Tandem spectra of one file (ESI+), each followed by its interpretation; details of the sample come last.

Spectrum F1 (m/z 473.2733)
213.1235 100 C10H17N2O3+
120.0835 27
214.1280 14
116.0725 10
215.1471 8
260.1071 8 C18H14NO+
233.1602 6 C9H21N4O3+
167.1364 6
145.0800 6
219.1227 6 C10H19O5+
102.0939 5
206.0407 5
300.0577 5
198.0189 5
229.0371 5
273.0203 5
159.0746 5
336.2212 5
169.0202 5
255.0623 4
376.1139 4
145.0506 4
Interpretation: C25H37N4O5+; most likely C25H36N4O5 as [M+H]+. No structure assigned. Likely class: Polypeptides. A better scan would help confirm this. Confidence 0.89. It comes off at 180 s.
Chance of each structure for C25H36N4O5 [M+H]+: Ile-Phe-Pro-Pro, CCC(C)C(N)C(=O)NC(Cc1ccccc1)C(=O)N1CCCC1C(=O)N1CCCC1C(=O)O: 0.09; CCC(C)C(NC(=O)C(N)Cc1ccccc1)C(=O)N1CCCC1C(=O)N1CCCC1C(=O)O (in silico): 0.09; CC(C)CC(NC(=O)C(N)Cc1ccccc1)C(=O)N1CCCC1C(=O)N1CCCC1C(=O)O (in silico): 0.08; not listed: 0.74

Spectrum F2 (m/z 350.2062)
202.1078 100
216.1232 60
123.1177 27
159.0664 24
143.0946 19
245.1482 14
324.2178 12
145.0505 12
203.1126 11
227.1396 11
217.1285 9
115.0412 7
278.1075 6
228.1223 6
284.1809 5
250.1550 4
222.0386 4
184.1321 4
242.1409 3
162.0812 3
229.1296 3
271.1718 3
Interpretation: Small ions: 123.1177 C9H15+. Ranked ion formulas (unconfirmed): C18H28N3O4+ (67% of fragment height). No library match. It comes off at 182 s.

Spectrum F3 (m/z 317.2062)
158.1171 100 C8H16NO2+
98.0992 36
260.0608 15
159.1208 15
166.0619 8
111.0768 7
133.0644 6 C9H9O+
220.1099 6
209.1193 6 C12H17O3+
167.1036 6 C5H15N2O4+
182.0898 5
144.0988 5
95.0936 5
262.0554 5
309.1508 5
308.8443 4
135.1173 4 C10H15+
183.1560 4
168.0757 4
163.1116 4
195.1018 4
128.0398 4
Interpretation: C15H29N2O5+; most likely C15H28N2O5 as [M+H]+. No structure assigned. Likely class: Carboxylic acids and derivatives. A better scan would help confirm this. Confidence 0.91. It comes off at 184 s.

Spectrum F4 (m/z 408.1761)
166.0504 100 C8H8NO3+
234.1137 26 C13H16NO3+
152.1082 25 C9H14NO+
204.0665 19 C11H10NO3+
167.0567 14
249.0869 7 C12H13N2O4+
216.1244 4 C10H18NO4+
232.0606 4 C12H10NO4+
234.0800 4
178.0482 4
233.1635 4
214.1565 3
235.1160 3
249.1254 3
345.1371 3
183.1479 3
203.1115 3
232.1205 3
262.1448 3
277.0882 3
142.0505 3
239.0717 3
Interpretation: Best ion formula, uncertain: C19H26N3O7+. Confidence 0.60. It comes off at 187 s.

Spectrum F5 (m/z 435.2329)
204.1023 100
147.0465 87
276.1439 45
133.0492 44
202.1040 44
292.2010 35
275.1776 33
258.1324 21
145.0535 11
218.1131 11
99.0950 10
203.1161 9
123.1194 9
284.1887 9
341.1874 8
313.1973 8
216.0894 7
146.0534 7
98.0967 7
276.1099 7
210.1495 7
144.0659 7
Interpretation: Small ions: 144.0659 C6H10NO3+, 98.0967 C6H12N+. Formula: undetermined. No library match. It comes off at 187 s.

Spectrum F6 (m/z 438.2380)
147.0445 100 C9H7O2+ coumaroyl acylium
204.1019 93 C12H14NO2+ (piece *CCCNC(=O)C=Cc1ccc(O)cc1)
292.2009 37
275.1766 21 C16H23N2O2+
148.0493 20
205.1075 15
438.2393 8 C25H32N3O4+ (precursor)
203.1127 6
276.1806 6
274.1921 5 C16H24N3O+
129.1370 5
202.1053 5
221.1274 5
293.2080 5
213.1208 4
119.0534 4
173.0597 4
276.1399 3
197.1290 3
376.1995 3
266.0805 3
110.0719 3
Interpretation: [M+H]+ of C25H31N3O4, probably Dicoumaroyl Spermidine, O=C(C=Cc1ccc(O)cc1)NCCCCNCCCNC(=O)C=Cc1ccc(O)cc1. Confidence 0.77. It comes off at 188 s.
Chance of each structure for C25H31N3O4 [M+H]+: Dicoumaroyl Spermidine, O=C(C=Cc1ccc(O)cc1)NCCCCNCCCNC(=O)C=Cc1ccc(O)cc1: 0.77; O=C1CC(c2ccc(O)cc2)NCCCN(C(=O)C=Cc2ccc(O)cc2)CCCCN1: 0.07; not listed: 0.16

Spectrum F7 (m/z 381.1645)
222.0761 100 C11H12NO4+
204.0655 18 C11H10NO3+
223.0790 10
232.0607 5 C12H10NO4+
178.0499 5 C9H8NO3+
250.0704 4
137.0240 4
Interpretation: C18H25N2O7+; most likely C18H24N2O7 as [M+H]+. No structure assigned. Likely class: Carboxylic acids and derivatives. Confidence 0.81. It comes off at 189 s.

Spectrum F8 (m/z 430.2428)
216.1236 100 C10H18NO4+
159.0655 18 C7H11O4+ (piece *CCOC(=O)CCC(=O)OC)
268.0955 16 C13H16O6+•
217.1270 8
123.1169 8 C9H15+
115.0396 5 C5H7O3+ (piece *C(=O)CCC(=O)OC)
102.0941 5
242.1394 4 C12H20NO4+
99.0454 4
430.2403 4 C21H36NO8+ (precursor)
269.1007 2
Interpretation: [M+H]+ of C21H35NO8, probably COC(=O)CCC(=O)OCCN1C(C)(C)CC(OC(=O)CCC(=O)OC)CC1(C)C. Likely class: Carboxylic acids and derivatives. Confidence 0.77. It comes off at 192 s.
Chance of each structure for C21H35NO8 [M+H]+: COC(=O)CCC(=O)OCCN1C(C)(C)CC(OC(=O)CCC(=O)OC)CC1(C)C: 0.77; not listed: 0.23

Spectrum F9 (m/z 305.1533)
159.0854 100 C8H15OS+
202.1092 38 C9H16NO4+
123.1172 23 C9H15+
162.0243 18 C8H6N2S+•
145.0531 14 C9H7NO+•
245.1550 13
116.0161 13 C4H6NOS+
116.1095 12
109.0980 12
246.1326 10
102.0936 9
228.1192 8
160.0933 8
126.1321 8
161.0970 8 C11H13O+
216.1225 8 C10H18NO4+
258.0896 8
144.0155 7
98.0966 7 C6H12N+
282.0678 7
179.0606 6
287.1349 5
Interpretation: C13H25N2O4S+; most likely C13H24N2O4S as [M+H]+. No structure assigned. Likely class: Carboxylic acids and derivatives. A better scan would help confirm this. Confidence 0.89. It comes off at 195 s.

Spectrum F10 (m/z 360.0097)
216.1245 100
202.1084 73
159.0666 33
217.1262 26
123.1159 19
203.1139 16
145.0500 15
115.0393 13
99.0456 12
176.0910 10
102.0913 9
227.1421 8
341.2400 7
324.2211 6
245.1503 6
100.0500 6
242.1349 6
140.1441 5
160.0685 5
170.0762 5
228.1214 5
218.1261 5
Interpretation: Small ions: 140.1441 C9H18N+, 115.0393 C5H7O3+. Formula: undetermined. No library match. It comes off at 200 s.

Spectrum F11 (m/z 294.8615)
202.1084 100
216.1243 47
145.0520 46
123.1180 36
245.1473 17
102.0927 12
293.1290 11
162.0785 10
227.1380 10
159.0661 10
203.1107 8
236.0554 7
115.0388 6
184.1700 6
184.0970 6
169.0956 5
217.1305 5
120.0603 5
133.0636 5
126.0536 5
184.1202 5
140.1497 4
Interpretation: Formula: undetermined. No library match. It comes off at 201 s.

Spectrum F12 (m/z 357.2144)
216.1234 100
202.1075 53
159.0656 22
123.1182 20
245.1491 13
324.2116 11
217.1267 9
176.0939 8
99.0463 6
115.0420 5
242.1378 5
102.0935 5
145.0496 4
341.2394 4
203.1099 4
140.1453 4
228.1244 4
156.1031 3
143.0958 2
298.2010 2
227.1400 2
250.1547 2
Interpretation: Probably not a sample metabolite as such: magnesium adduct ion, MgC17H34N2O2Cl+. Confidence 0.51. It comes off at 202 s.

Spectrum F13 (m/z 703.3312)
213.1232 100 C10H17N2O3+
201.1240 29 C9H17N2O3+
644.0084 15
214.1259 10
229.1180 9
213.0926 9 C14H13O2+
328.1535 8
602.0219 7
185.0976 5 C13H13O+
183.1099 4
116.0719 4
202.1293 3
192.1196 3
358.1840 3
305.1585 3
376.1826 3
701.4205 3
646.0057 3
645.0203 3
310.1798 3
413.2102 2
364.0497 2
Interpretation: C33H47N6O11+; most likely C33H46N6O11 as [M+H]+. No structure assigned. Confidence 0.77. It comes off at 202 s.

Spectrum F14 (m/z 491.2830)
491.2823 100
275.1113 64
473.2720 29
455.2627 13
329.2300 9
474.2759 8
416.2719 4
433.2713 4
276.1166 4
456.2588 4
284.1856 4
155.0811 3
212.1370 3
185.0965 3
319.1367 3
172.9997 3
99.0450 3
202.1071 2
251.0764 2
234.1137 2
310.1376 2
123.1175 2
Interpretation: Mass differences fit 2 H2O to 455.2627, C6H10O5 to 329.2300. Formula: undetermined. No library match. It comes off at 203 s.

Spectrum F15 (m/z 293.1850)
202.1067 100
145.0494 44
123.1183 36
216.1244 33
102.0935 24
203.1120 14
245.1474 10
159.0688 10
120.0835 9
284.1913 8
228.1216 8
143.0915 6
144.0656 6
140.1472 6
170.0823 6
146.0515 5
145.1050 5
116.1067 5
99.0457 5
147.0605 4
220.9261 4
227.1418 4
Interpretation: Small ions: 170.0823 C8H12NO3+, 144.0656 C6H10NO3+, 123.1183 C9H15+. Formula: undetermined. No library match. It comes off at 205 s.

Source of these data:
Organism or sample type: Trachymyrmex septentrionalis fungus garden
Acquired on: maXis
Extract: dichloromethane:methanol 2:1
Method: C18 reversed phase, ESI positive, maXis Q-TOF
Material: fungus garden
Title: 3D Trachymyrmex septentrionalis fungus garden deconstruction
Keywords: Trachymyrmex septentrionalis, Fungus garden
Repository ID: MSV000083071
